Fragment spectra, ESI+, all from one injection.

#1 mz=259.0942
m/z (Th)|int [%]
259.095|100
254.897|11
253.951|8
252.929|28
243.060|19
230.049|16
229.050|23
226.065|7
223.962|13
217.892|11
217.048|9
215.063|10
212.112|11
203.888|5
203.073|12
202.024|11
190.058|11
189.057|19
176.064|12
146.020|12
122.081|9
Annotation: Ion formula C15H15O4+; adduct and structure open. This scan alone may not settle the call. Much of the strong signal is not assigned to this ion. Eluted at 681 s.

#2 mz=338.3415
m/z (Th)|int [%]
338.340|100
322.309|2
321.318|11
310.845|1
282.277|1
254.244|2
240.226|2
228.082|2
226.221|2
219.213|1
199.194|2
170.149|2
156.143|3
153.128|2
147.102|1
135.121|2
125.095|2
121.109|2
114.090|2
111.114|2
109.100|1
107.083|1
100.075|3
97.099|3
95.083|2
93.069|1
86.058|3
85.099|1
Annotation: Likely formula C22H43NO ([M+H]+, ion C22H44NO+). Eluted at 682 s.

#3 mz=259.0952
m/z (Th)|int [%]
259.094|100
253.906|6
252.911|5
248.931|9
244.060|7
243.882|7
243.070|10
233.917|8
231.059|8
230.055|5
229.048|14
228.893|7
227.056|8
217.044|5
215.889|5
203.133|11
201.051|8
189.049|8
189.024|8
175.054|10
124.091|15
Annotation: Ion formula C15H15O4+; adduct and structure open. This scan alone may not settle the call. Eluted at 683 s.

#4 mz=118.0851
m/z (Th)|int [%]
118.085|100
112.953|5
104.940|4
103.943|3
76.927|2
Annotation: Ion formula C5H12NO2+; adduct and structure open. This scan alone may not settle the call. Eluted at 693 s.

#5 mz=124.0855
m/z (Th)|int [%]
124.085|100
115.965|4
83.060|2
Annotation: Reads as inorganic or metal-containing ion. This scan alone may not settle the call. Eluted at 693 s.

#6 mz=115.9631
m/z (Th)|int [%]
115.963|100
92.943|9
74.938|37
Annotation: Reads as inorganic or metal-containing ion. This scan alone may not settle the call. Eluted at 707 s.

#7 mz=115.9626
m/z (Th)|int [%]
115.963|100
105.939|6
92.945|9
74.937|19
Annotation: Reads as inorganic or metal-containing ion. This scan alone may not settle the call. Eluted at 708 s.

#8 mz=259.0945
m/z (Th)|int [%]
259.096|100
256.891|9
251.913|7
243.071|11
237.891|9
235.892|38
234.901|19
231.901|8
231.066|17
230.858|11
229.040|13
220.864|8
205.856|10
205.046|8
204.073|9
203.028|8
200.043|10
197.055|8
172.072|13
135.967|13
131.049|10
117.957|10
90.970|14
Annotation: Ion formula C15H15O4+; adduct and structure open. This scan alone may not settle the call. Eluted at 719 s.

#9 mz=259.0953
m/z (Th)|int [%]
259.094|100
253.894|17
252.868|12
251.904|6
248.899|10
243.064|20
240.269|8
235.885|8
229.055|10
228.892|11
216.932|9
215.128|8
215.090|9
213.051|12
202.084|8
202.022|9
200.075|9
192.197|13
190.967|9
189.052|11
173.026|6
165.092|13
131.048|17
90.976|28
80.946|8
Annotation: Ion formula C15H15O4+; adduct and structure open. This scan alone may not settle the call. Eluted at 721 s.

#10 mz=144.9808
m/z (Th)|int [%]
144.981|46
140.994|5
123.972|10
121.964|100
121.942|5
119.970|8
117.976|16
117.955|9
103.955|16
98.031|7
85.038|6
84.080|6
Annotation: Tentative composition C2H7ClO3P+. This scan alone may not settle the call. Much of the strong signal is not assigned to this ion. Eluted at 722 s.

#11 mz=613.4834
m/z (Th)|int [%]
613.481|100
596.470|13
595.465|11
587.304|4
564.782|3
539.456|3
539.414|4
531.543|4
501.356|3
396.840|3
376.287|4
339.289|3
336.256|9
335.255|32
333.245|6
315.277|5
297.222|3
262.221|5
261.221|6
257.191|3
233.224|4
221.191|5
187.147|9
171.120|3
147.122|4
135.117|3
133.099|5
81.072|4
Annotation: Likely formula C39H64O5 ([M+H]+, ion C39H65O5+). Eluted at 725 s.
Annotated peaks: m/z 135.117 C10H15+; m/z 187.147 C14H19+; m/z 221.191 C15H25O+; m/z 233.224 C17H29+; m/z 257.191 C18H25O+; m/z 261.221 C18H29O+; m/z 297.222 C21H29O+; m/z 333.245 C21H33O3+; m/z 335.255 C21H35O3+; m/z 339.289 C21H39O3+; m/z 501.356 C31H49O5+; m/z 539.414 C35H55O4+ loss of C4H10O; m/z 613.481 precursor

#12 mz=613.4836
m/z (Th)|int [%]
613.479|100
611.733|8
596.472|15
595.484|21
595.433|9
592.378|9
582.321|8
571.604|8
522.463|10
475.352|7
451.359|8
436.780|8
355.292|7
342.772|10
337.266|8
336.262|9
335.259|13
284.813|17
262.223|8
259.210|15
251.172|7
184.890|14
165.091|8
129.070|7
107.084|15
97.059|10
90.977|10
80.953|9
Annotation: Tentative composition C39H65O5+. Eluted at 726 s.

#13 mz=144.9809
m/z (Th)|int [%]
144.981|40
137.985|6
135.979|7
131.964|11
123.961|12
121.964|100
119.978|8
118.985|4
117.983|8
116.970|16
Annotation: Reads as inorganic or metal-containing ion. Eluted at 731 s.

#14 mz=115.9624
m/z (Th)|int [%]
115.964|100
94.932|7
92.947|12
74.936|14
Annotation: Reads as inorganic or metal-containing ion. This scan alone may not settle the call. Eluted at 740 s.

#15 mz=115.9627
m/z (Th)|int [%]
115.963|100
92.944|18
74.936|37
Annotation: Reads as inorganic or metal-containing ion. This scan alone may not settle the call. Eluted at 742 s.

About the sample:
Organism: Citrus sinensis
Acquired on: maXis 4G
Preparation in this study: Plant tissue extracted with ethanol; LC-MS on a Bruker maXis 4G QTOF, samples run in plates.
Sample metadata: strain: Temple; genotype: rootstock: Cleopatra Mandarin; material: Roots; hlb disease rating: 4
Study: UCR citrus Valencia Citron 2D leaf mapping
